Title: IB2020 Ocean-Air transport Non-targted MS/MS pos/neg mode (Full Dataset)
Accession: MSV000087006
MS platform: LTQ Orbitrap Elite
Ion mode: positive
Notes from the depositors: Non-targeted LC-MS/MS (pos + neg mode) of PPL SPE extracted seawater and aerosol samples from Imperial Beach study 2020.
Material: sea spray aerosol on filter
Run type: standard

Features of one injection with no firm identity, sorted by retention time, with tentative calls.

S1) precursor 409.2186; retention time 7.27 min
101.0590 100 C5H9O2+
123.0409 19 C5H8NaO2+
137.0572 6 C6H10NaO2+
179.1044 7 C9H16NaO2+
181.0838 9 C8H14NaO3+
221.1152 10
223.0936 6 C10H16NaO4+ loss of C10H18O3
237.0744 6
237.1096 17 C11H18NaO4+ loss of C9H16O3
277.1422 8
279.1579 7 C16H23O4+ loss of C4H11NaO3
295.1499 4 C14H24NaO5+ loss of C6H10O2
335.1809 7 C17H28NaO5+ loss of C3H6O2
349.1612 4 C17H26NaO6+ loss of C3H8O
349.1966 10 C18H30NaO5+ loss of C2H4O2
351.1785 6
379.1706 4 C18H28NaO7+ loss of C2H6
409.2148 45 C20H34NaO7+ (precursor)
-> Likely formula C20H34O7 ([M+Na]+, ion C20H34NaO7+). Confidence 0.74.

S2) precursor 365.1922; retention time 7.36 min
123.0410 6 C5H8NaO2+
177.0887 4 C9H14NaO2+ loss of C9H16O4
179.0660 4
179.1033 15 C9H16NaO2+ loss of C9H14O4
193.0824 34 C9H14NaO3+ loss of C9H16O3
221.1144 5 C11H18NaO3+ loss of C7H12O3
223.0931 18 C10H16NaO4+ loss of C8H14O2
228.1940 3
235.1313 6 C14H19O3+ loss of C4H11NaO3
251.1240 7 C12H20NaO4+ loss of C6H10O2
277.1407 10 C14H22NaO4+ loss of C4H8O2
287.1609 7 C16H24NaO3+ loss of C2H6O3
305.1356 7 C15H22NaO5+ loss of C3H8O
305.1715 23 C16H26NaO4+ loss of C2H4O2
307.1534 4
329.7388 4
347.1812 5 C18H28NaO5+ loss of H2O
365.1918 100 C18H30NaO6+ (precursor)
-> Likely formula C18H30O6 ([M+Na]+, ion C18H30NaO6+). Confidence 0.83.

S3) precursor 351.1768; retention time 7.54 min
78.9644 3
116.0625 3
121.0614 3 C6H10NaO+
123.0409 33 C5H8NaO2+
123.0796 7 C8H11O+
137.0562 6 C6H10NaO2+
145.9731 3
179.0659 7
221.1158 4 C13H17O3+ loss of C4H11NaO3
237.1092 44 C11H18NaO4+ loss of C6H10O2
263.1954 7
289.2115 11
291.1530 15
293.1334 7
293.1703 8 C15H26NaO4+ loss of C2H2O2
305.2082 7
333.2016 10
351.1747 100 C17H28NaO6+ (precursor)
-> Likely formula C17H28O6 ([M+Na]+, ion C17H28NaO6+). Confidence 0.74.

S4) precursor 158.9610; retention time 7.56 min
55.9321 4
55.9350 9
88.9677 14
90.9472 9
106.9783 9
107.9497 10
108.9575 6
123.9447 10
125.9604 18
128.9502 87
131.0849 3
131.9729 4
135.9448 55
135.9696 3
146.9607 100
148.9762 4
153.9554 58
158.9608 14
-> Likely inorganic or metal-containing ion. Confidence 0.80.

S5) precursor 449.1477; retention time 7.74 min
87.0755 3
99.8844 3
147.1155 5 C11H15+
225.9757 3
237.1064 5
249.1093 5
260.9911 18 C5H11O8P2+ loss of C14H20
277.1386 7
283.8750 3
308.8886 3
335.1802 5
337.0223 89 C11H15O8P2+ loss of C8H16
391.2031 4
393.0846 100 C15H23O8P2+ loss of C4H8
431.2387 3
449.1434 12 C19H31O8P2+ (precursor)
-> Tentative composition C19H31O8P2+. A better scan would help confirm this. Confidence 0.71.
Candidates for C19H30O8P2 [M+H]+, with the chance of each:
CC(C)(C)c1ccc(OP2(=O)OCC3(COP(=O)(O)OC3)CO2)c(C(C)(C)C)c1 (0.32)
not listed (0.68)

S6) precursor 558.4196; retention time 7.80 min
55.9495 5
59.0466 9
59.0495 47 C3H7O+
85.9178 5
99.0810 5 C6H11O+
115.0748 11 C6H11O2+
117.0905 100 C6H13O2+
135.0486 4
135.1008 6 C6H15O3+
175.1323 25 C9H19O3+
178.8892 4
233.1740 8 C12H25O4+
313.7455 5
409.1040 5
491.7954 5
495.0843 5
552.3077 5
-> Tentatively PPG (9), CC(O)COC(C)COC(C)COC(C)COC(C)COC(C)COC(C)COC(C)COC(C)CO (C27H56O10, [M+NH4]+). Likely class: Organooxygen compounds. Confidence 0.69.
Candidates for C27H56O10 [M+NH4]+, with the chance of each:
PPG (9), CC(O)COC(C)COC(C)COC(C)COC(C)COC(C)COC(C)COC(C)COC(C)CO (0.69)
not listed (0.31)

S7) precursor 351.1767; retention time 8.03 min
107.9182 4
123.0410 39 C5H8NaO2+
163.0714 5 C8H12NaO2+ loss of C9H16O4
165.8185 4
177.0877 47 C9H14NaO2+ loss of C8H14O4
191.1052 4 C12H15O2+ loss of C5H13NaO4
193.0818 9 C9H14NaO3+ loss of C8H14O3
204.0137 5
226.1219 4
237.1093 17 C11H18NaO4+ loss of C6H10O2
243.8487 5
248.1650 4
258.9848 4
277.9945 5
284.8498 4
291.1534 11
293.1339 5 C14H22NaO5+ loss of C3H6O
351.1745 100 C17H28NaO6+ (precursor)
-> Tentative composition C17H28NaO6+. Confidence 0.79.

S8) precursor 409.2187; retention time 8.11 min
123.0411 81 C5H8NaO2+
137.0567 18 C6H10NaO2+
177.0875 23 C9H14NaO2+
179.1036 20 C9H16NaO2+
181.0828 44 C8H14NaO3+
193.0819 10 C9H14NaO3+
195.0977 12 C9H16NaO3+
221.1136 8 C11H18NaO3+ loss of C9H16O4
223.0939 19 C10H16NaO4+ loss of C10H18O3
235.1298 22 C12H20NaO3+ loss of C8H14O4
237.1089 21 C11H18NaO4+ loss of C9H16O3
279.1553 7 C14H24NaO4+ loss of C6H10O3
293.1703 7 C15H26NaO4+ loss of C5H8O3
295.1494 22
295.1865 7 C15H28NaO4+ loss of C5H6O3
335.1804 6
349.1955 10
409.2158 100 C20H34NaO7+ (precursor)
-> Tentative composition C20H34NaO7+. Confidence 0.76.

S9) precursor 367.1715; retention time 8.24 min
55.9701 5
64.8911 6
121.0619 21 C6H10NaO+
123.0411 100 C5H8NaO2+
128.0745 6
137.0566 82 C6H10NaO2+
164.0788 8
179.0671 31 C8H12NaO3+ loss of C9H16O4
196.0692 12
198.1236 5
237.1088 82 C11H18NaO4+ loss of C6H10O3
293.1330 16
306.0816 6
367.1699 26 C17H28NaO7+ (precursor)
-> Tentative composition C17H28NaO7+. Confidence 0.66.

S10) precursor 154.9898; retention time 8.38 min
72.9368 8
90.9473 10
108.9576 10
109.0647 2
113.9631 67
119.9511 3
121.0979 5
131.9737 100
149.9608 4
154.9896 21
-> Likely inorganic or metal-containing ion. Confidence 0.80.

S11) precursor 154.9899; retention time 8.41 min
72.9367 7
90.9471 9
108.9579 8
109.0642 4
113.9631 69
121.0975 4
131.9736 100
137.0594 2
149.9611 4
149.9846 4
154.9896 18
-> Likely inorganic or metal-containing ion. Confidence 0.80.

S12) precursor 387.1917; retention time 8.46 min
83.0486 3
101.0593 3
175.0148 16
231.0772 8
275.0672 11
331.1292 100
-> Tentative composition C21H27N2O5+. A better scan would help confirm this.

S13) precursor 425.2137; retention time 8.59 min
78.9982 8
92.1095 9
121.0613 9 C6H10NaO+
123.0413 61 C5H8NaO2+
134.9436 8
137.0569 100 C6H10NaO2+
177.0881 25 C9H14NaO2+
179.1042 8 C9H16NaO2+
190.0708 8
195.0984 19 C9H16NaO3+
219.1343 17 C12H20NaO2+
235.1300 19 C12H20NaO3+ loss of C8H14O5
237.1097 16 C11H18NaO4+ loss of C9H16O4
295.1512 38 C14H24NaO5+ loss of C6H10O3
302.0060 9
331.1842 9
351.2109 10
425.2100 27 C20H34NaO8+ (precursor)
-> Likely formula C20H34O8 ([M+Na]+, ion C20H34NaO8+). A better scan would help confirm this. Confidence 0.77.

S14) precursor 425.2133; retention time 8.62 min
123.0409 66 C5H8NaO2+
123.0792 21 C8H11O+
137.0565 100 C6H10NaO2+
177.0876 34 C9H14NaO2+
181.0825 51 C8H14NaO3+
195.0987 32 C9H16NaO3+
221.1142 50 C11H18NaO3+
235.1287 20 C12H20NaO3+ loss of C8H14O5
237.1082 31 C11H18NaO4+ loss of C9H16O4
253.1385 34
271.8056 21
290.1241 28
293.1694 37
295.1498 65 C14H24NaO5+ loss of C6H10O3
316.3150 20
320.2504 22
362.0551 20
370.4254 24
-> Likely formula C20H34O8 ([M+Na]+, ion C20H34NaO8+). A better scan would help confirm this. Confidence 0.77.

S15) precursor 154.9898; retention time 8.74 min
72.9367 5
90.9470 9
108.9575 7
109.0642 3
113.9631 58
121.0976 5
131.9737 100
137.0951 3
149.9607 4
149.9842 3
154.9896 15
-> Likely inorganic or metal-containing ion. Confidence 0.80.

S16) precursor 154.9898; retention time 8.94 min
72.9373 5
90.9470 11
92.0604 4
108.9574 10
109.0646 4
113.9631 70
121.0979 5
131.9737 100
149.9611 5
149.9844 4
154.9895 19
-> Likely inorganic or metal-containing ion. Confidence 0.80.

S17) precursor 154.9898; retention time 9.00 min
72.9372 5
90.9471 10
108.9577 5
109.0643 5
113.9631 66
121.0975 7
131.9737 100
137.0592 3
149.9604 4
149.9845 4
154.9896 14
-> Likely inorganic or metal-containing ion. Confidence 0.80.

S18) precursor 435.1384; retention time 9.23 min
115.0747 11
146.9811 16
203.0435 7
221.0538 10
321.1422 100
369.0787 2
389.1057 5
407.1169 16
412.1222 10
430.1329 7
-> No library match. Formula candidates: C16H29NaO10P+ (score 0.32, explains 63%). By mass alone: 115.0747 C6H11O2+.

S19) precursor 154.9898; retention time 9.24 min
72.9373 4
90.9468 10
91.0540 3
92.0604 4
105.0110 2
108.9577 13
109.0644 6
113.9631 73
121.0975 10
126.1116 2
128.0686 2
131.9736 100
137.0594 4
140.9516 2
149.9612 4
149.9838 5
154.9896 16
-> Likely inorganic or metal-containing ion. Confidence 0.80.

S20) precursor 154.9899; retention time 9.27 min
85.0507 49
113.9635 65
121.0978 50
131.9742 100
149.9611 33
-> Likely inorganic or metal-containing ion. Confidence 0.65.

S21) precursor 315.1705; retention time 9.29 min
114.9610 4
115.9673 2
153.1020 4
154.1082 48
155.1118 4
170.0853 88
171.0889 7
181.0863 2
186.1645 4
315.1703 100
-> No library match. Formula: undetermined. By mass alone: 154.1082 C6H12N5+, 153.1020 C8H13N2O+.

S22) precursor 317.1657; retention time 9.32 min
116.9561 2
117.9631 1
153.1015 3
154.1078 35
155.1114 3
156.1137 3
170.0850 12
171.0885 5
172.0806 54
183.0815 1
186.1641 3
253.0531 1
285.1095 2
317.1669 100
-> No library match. Formula: undetermined. By mass alone: 154.1078 C6H12N5+, 153.1015 C8H13N2O+.

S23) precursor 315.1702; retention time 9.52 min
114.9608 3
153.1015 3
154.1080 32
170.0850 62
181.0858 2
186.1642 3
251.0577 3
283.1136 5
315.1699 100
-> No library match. Formula: undetermined. By mass alone: 154.1080 C6H12N5+, 153.1015 C8H13N2O+.

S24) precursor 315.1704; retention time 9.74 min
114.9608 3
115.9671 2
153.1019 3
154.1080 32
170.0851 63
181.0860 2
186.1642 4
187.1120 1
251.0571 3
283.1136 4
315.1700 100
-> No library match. Formula: undetermined. By mass alone: 154.1080 C6H12N5+, 153.1019 C8H13N2O+.

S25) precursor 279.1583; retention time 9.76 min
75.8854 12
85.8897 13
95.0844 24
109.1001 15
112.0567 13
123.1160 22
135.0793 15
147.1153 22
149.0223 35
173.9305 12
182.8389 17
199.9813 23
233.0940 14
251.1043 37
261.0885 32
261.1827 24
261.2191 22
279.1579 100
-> Likely formula C16H22O4 ([M+H]+, ion C16H23O4+).
